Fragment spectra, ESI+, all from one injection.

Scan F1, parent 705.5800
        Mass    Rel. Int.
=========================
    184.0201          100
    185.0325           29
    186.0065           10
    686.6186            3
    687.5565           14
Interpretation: Ion formula probably C40H82O7P+. A better scan would help confirm this. Much of the strong signal is not assigned to this ion. Observed at 1090 s.

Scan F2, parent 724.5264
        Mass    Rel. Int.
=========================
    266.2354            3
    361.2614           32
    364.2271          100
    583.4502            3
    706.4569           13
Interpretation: A weak lead: PE 36:3, C41H76NO8P, [M+H-H2O]+. A better scan would help confirm this. Observed at 1202 s.
Peak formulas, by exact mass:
- m/z 364.2271 C24H30NO2+
- m/z 361.2614 C22H35NO3+•

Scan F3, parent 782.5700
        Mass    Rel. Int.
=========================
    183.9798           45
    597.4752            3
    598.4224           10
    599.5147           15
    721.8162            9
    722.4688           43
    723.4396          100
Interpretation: Ion formula probably C44H81NO8P+. A better scan would help confirm this. Much of the strong signal is not assigned to this ion. Observed at 1134 s.

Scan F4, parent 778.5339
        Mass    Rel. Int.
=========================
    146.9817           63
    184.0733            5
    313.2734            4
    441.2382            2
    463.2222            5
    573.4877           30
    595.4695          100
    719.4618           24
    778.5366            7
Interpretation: Ion formula probably C42H78NNaO8P+. Class: Glycerophospholipids. Observed at 1072 s.
Peak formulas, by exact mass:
- m/z 778.5366 C42H78NNaO8P+ (precursor)
- m/z 719.4618 C39H69NaO8P+ (loss of C3H9N)
- m/z 573.4877 C37H65O4+
- m/z 463.2222 C23H37NaO6P+
- m/z 146.9817 C2H5NaO4P+

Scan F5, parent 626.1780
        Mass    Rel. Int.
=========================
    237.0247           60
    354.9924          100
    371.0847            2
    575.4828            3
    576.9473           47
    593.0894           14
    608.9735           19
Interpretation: Reads as siloxane background ion. A better scan would help confirm this. Observed at 1063 s.

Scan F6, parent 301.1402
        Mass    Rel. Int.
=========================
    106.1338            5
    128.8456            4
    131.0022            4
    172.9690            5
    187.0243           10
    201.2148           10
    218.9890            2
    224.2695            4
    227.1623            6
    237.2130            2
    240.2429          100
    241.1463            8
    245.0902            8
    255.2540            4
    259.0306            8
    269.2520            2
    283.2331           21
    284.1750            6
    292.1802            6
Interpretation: Ion formula C16H22NaO4+; adduct and structure open. This ion alone may not settle the call. Observed at 1061 s.

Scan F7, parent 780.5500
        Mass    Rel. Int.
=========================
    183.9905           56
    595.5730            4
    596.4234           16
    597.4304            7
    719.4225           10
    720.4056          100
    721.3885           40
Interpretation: Ion formula probably C44H79NO8P+. A better scan would help confirm this. Much of the strong signal is not assigned to this ion. Observed at 1059 s.

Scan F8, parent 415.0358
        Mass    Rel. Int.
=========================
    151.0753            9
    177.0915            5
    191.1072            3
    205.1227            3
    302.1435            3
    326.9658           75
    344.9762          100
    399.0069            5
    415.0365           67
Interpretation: Reads as inorganic or metal-containing ion. Observed at 1109 s.

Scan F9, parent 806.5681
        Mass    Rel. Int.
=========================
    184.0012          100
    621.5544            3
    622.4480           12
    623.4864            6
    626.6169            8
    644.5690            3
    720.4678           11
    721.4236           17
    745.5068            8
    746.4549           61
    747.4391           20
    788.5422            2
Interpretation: Likely formula C46H80NO8P ([M+H]+, ion C46H81NO8P+). Observed at 1080 s.

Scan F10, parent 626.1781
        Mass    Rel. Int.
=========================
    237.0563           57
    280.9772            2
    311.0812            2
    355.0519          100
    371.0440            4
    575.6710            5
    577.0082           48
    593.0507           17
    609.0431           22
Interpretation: Reads as siloxane background ion. A better scan would help confirm this. Observed at 1052 s.

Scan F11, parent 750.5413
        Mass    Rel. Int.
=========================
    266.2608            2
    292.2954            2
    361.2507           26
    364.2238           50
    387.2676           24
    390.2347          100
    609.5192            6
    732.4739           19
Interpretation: Probably PE 38:4, C43H78NO8P, as [M+H-H2O]+. Observed at 1213 s.
Peak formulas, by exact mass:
- m/z 387.2676 C28H35O+
- m/z 364.2238 C17H35NO5P+

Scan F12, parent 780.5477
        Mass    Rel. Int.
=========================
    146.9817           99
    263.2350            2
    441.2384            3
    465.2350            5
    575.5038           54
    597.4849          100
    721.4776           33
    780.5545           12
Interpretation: Likely formula C42H80NO8P ([M+Na]+, ion C42H80NNaO8P+). Class: Glycerophospholipids. Observed at 1139 s.
Peak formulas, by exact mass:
- m/z 780.5545 C42H80NNaO8P+ (precursor)
- m/z 721.4776 C39H71NaO8P+ (loss of C3H9N)
- m/z 575.5038 C37H67O4+
- m/z 146.9817 C2H5NaO4P+

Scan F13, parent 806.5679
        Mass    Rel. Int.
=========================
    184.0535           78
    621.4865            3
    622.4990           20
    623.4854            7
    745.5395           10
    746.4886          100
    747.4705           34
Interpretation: Ion formula probably C46H81NO8P+. Observed at 1048 s.
Peak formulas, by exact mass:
- m/z 746.4886 C43H71O8P+•
- m/z 622.4990 C44H64NO+

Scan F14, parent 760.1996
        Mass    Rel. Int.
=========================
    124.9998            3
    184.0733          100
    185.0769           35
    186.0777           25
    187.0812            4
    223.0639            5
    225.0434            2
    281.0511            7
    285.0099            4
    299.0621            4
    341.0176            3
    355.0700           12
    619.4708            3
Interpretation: Reads as siloxane background ion. A better scan would help confirm this. Observed at 1069 s.

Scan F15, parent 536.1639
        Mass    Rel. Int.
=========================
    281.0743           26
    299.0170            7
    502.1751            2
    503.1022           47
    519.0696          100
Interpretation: Reads as siloxane background ion. A better scan would help confirm this. Observed at 1103 s.

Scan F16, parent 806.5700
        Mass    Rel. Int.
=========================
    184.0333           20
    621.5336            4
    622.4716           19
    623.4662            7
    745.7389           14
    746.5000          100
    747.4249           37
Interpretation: Ion formula probably C46H81NO8P+. A better scan would help confirm this. Much of the strong signal is not assigned to this ion. Observed at 1058 s.

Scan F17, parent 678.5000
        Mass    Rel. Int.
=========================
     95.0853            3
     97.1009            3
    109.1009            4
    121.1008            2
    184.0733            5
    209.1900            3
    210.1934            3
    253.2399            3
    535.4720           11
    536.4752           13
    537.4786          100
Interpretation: Ion formula probably C44H69ClNO2+. A better scan would help confirm this. Observed at 1079 s.

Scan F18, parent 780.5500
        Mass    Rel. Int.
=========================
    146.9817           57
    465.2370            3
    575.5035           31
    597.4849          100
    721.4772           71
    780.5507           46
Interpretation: Likely formula C42H80NO8P ([M+Na]+, ion C42H80NNaO8P+). Class: Glycerophospholipids. Observed at 1130 s.
Peak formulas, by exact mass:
- m/z 780.5507 C42H80NNaO8P+ (precursor)
- m/z 721.4772 C39H71NaO8P+ (loss of C3H9N)
- m/z 575.5035 C37H67O4+
- m/z 146.9817 C2H5NaO4P+

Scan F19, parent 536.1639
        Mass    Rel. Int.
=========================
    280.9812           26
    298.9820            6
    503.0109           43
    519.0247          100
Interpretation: Reads as siloxane background ion. A better scan would help confirm this. Observed at 1114 s.

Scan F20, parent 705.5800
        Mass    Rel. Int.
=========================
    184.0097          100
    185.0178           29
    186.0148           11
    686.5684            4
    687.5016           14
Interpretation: Ion formula probably C40H82O7P+. A better scan would help confirm this. Much of the strong signal is not assigned to this ion. Observed at 1099 s.

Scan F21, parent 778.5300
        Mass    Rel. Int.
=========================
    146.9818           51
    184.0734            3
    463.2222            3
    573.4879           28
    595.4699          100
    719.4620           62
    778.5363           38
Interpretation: Ion formula probably C42H78NNaO8P+. Class: Glycerophospholipids. Observed at 1056 s.
Peak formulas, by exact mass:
- m/z 778.5363 C42H78NNaO8P+ (precursor)
- m/z 719.4620 C39H69NaO8P+ (loss of C3H9N)
- m/z 573.4879 C37H65O4+
- m/z 146.9818 C2H5NaO4P+

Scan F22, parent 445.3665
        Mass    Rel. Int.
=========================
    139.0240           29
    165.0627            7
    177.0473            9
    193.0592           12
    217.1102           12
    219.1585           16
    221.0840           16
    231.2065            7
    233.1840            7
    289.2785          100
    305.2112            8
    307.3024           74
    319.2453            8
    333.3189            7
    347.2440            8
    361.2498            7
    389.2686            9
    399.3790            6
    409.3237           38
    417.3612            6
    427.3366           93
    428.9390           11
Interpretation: Ion formula probably C29H49O3+. A better scan would help confirm this. Much of the strong signal is not assigned to this ion. Observed at 1043 s.

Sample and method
Organism or sample type: Homo sapiens
MS platform: LTQ Velos ETD
Study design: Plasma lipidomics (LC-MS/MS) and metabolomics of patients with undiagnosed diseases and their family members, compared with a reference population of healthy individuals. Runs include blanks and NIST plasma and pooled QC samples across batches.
Preparation in this study: Plasma extracted with MPLEx (chloroform/methanol 2:1); lipids analysed by UPLC CSH column, ESI positive mode, Velos-ETD Orbitrap with HCD/CID fragmentation.
Sample: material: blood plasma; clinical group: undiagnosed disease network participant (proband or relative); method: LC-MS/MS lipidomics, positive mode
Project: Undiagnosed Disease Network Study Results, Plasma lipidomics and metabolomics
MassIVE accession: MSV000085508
